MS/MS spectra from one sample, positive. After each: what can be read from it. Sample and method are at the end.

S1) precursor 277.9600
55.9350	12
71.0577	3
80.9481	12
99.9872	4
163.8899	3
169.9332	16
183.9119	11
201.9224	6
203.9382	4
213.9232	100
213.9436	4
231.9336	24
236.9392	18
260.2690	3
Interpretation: Likely inorganic or metal-containing ion. (p = 0.80). Observed at 596 s.

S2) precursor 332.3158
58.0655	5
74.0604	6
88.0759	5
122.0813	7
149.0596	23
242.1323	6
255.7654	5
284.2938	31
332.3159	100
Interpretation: Tentative composition C19H42NO3+. Observed at 599 s.

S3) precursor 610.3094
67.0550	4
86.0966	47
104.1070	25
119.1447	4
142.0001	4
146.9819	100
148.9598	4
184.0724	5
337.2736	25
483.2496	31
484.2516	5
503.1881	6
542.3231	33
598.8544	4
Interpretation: Unassigned. Observed at 616 s.

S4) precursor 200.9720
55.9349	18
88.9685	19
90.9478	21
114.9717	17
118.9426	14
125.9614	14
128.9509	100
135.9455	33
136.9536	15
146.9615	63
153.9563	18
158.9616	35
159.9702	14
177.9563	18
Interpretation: Mass differences fit C2H2O to 158.9616, C3H2O3 to 114.9717. Observed at 627 s.

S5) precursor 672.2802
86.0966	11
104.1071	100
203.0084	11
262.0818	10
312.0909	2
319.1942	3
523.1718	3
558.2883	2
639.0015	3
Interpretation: Not annotated. Observed at 631 s.

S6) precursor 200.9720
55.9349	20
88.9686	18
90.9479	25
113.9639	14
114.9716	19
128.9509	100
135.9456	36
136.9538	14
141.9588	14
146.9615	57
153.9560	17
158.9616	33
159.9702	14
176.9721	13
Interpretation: Mass differences fit C2H2O to 158.9616, C3H2O3 to 114.9716. Observed at 660 s.

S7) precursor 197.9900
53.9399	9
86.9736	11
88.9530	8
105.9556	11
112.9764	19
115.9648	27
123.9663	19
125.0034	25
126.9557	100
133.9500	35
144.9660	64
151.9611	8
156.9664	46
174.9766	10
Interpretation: Likely inorganic or metal-containing ion. (p = 0.80). Observed at 673 s.

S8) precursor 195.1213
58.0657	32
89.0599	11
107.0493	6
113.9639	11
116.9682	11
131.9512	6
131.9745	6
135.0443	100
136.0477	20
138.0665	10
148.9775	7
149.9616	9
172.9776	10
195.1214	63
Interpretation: Tentatively (4-carboxyphenyl)methyl-trimethylazanium, C[N+](C)(C)Cc1ccc(C(=O)O)cc1 (C11H16NO2, [M]+). What was isolated is the M+1 isotope of that ion. (p = 0.50). Observed at 674 s.

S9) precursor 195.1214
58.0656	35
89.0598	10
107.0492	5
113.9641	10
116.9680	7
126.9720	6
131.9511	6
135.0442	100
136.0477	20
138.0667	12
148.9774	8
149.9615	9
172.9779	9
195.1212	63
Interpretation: Ion C11H16NO2+, likely [M]+ of C11H16NO2; structure open. What was isolated is the M+1 isotope of that ion. (p = 0.74). Observed at 716 s.

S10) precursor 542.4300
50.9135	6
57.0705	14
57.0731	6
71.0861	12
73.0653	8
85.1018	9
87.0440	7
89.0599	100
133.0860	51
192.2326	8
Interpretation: No annotation. Observed at 737 s.

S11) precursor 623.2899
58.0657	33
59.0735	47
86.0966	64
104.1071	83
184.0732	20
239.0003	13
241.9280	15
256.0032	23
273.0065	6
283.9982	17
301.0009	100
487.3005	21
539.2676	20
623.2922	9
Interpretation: Not annotated. Observed at 769 s.

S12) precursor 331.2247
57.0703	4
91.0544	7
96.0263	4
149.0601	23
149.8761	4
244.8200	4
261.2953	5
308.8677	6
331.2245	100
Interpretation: Not annotated. Observed at 789 s.

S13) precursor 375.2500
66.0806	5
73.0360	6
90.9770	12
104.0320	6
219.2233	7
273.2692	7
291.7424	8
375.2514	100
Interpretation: Tentative composition C21H36NaO4+. This ion alone may not settle the call. Observed at 795 s.

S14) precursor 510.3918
86.0967	11	C5H12N+
104.1071	100	C5H14NO+
124.9997	5	C2H6O4P+
184.0734	14	C5H15NO4P+
510.3926	16	precursor
Interpretation: Probably LPC O-18:0, C26H56NO6P, as [M+H]+. (p = 0.76). Observed at 803 s.

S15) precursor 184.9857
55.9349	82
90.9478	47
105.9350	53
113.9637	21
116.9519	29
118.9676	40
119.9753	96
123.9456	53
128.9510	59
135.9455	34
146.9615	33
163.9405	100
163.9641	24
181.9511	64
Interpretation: Likely inorganic or metal-containing ion. (p = 0.80). Observed at 863 s.

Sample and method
Instrument: Q-Exactive plus
Preparation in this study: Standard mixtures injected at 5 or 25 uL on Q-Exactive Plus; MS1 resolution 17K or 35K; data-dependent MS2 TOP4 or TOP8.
Dose: 0.25 relative concentration
Run type: standard
Method: MS1 resolution 35K, TOP4
Material: NIST standard mixture
Project: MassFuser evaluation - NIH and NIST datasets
